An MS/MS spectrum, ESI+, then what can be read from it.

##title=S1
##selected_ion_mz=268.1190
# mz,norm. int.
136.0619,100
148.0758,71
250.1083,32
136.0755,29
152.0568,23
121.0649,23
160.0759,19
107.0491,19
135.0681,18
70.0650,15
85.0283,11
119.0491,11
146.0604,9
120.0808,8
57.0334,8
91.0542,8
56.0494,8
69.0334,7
Neutral losses: H2O to 250.1083, C5H8O4 to 136.0755. Small ions: 136.0755 C8H10NO+, 136.0619 C5H6N5+, 121.0649 C8H9O+, 120.0808 C8H10N+, 107.0491 C7H7O+, 91.0542 C7H7+, 85.0283 C4H5O2+, 70.0650 C4H8N+, 69.0334 C4H5O+, 57.0334 C3H5O+, 56.0494 C3H6N+. Possible markers: 136.0755 (tyrosine immonium), 136.0619 (protonated adenine), 70.0650 (proline immonium). RT 59 s.

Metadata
Source: Burkholderia
Acquired on: Orbitrap ID-X
Study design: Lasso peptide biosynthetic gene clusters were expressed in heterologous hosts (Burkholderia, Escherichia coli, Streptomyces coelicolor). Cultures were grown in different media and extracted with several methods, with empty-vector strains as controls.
Sample: medium: 2S4G; extract: butanol; method: Orbitrap ID-X LC-MS/MS
Title: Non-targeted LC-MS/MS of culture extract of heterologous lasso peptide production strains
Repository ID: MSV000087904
